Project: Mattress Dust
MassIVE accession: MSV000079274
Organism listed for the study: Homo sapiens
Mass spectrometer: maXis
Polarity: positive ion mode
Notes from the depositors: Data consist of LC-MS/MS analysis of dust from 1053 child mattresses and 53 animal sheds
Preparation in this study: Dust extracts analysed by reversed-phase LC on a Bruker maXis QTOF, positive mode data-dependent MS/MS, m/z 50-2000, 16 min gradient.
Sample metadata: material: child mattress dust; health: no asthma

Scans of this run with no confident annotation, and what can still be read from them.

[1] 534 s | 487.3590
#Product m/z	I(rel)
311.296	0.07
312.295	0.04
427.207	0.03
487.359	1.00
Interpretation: Tentative composition C25H52NaO7+. Another ion of the same compound would help confirm this.

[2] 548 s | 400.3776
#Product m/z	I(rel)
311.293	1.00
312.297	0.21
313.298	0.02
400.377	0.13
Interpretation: Tentatively 2-hydroxyethyl-dimethyl-(2-octadecanoyloxyethyl)azanium, CCCCCCCCCCCCCCCCCC(=O)OCC[N+](C)(C)CCO or a related isomer (C24H50NO3, [M]+). (p = 0.59).
Peak assignments: 400.377: C24H50NO3+ (precursor) | 311.293: C20H39O2+
Structure candidates for C24H50NO3 [M]+, most likely first: 2-hydroxyethyl-dimethyl-(2-octadecanoyloxyethyl)azanium, CCCCCCCCCCCCCCCCCC(=O)OCC[N+](C)(C)CCO: 0.59 | something else: 0.41

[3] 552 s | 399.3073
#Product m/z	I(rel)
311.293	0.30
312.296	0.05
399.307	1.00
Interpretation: Tentatively 2-[2-[2-(2-tridecan-7-yloxyethoxy)ethoxy]ethoxy]ethanol, CCCCCCC(CCCCCC)OCCOCCOCCOCCO or a related isomer (C21H44O5, [M+Na]+). Class: Organooxygen compounds. Another ion of the same compound would help confirm this. (p = 0.52).
Peak assignments: 399.307: C21H44NaO5+ (precursor) | 311.293: C20H39O2+

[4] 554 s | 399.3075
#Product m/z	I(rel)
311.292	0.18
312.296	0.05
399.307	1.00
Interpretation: Tentatively 2-[2-[2-(2-tridecan-7-yloxyethoxy)ethoxy]ethoxy]ethanol, CCCCCCC(CCCCCC)OCCOCCOCCOCCO or a related isomer (C21H44O5, [M+Na]+). Class: Organooxygen compounds. Another ion of the same compound would help confirm this. (p = 0.52).
Peak assignments: 399.307: C21H44NaO5+ (precursor) | 311.292: C20H39O2+

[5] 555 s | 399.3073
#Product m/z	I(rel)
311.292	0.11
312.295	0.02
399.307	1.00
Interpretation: Tentatively 2-[2-[2-(2-tridecan-7-yloxyethoxy)ethoxy]ethoxy]ethanol, CCCCCCC(CCCCCC)OCCOCCOCCOCCO or a related isomer (C21H44O5, [M+Na]+). Class: Organooxygen compounds. Another ion of the same compound would help confirm this. (p = 0.52).
Peak assignments: 399.307: C21H44NaO5+ (precursor) | 311.292: C20H39O2+

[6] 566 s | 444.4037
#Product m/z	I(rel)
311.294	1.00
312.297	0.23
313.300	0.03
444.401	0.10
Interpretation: Tentative composition C26H54NO4+. (p = 0.68).
Peak assignments: 444.401: C26H54NO4+ (precursor) | 311.294: C20H39O2+
Structure candidates for C26H54NO4 [M]+, most likely first: CCCCCCCCCCCCCCCCCC(=O)OCC[N+](C)(C)CCOCCO (in silico): 0.11 | something else: 0.89

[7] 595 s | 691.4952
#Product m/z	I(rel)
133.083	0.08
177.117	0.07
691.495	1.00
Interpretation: Tentative composition C35H72NaO11+. Another ion of the same compound would help confirm this.

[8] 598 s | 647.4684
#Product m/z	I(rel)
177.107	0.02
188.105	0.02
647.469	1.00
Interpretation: Tentative composition C33H68NaO10+. A better scan would help confirm this.

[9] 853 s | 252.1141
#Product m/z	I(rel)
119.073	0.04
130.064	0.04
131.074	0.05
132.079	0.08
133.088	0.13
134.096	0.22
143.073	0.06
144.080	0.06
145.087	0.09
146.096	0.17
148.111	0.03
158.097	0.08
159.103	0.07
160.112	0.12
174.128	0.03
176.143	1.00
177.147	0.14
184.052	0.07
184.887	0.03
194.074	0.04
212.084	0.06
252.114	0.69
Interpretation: By mass alone: 158.097 C11H12N+. Tentative formulas, best first: C14H19ClNO+ 0.41.

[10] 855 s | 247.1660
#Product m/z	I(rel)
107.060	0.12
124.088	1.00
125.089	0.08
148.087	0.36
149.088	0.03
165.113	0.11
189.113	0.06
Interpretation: Tentative composition C12H19N6+. (p = 0.74).
Peak assignments: 189.113: C10H13N4+ | 165.113: C8H13N4+ | 148.087: C8H10N3+ | 124.088: C6H10N3+ | 107.060: C6H7N2+
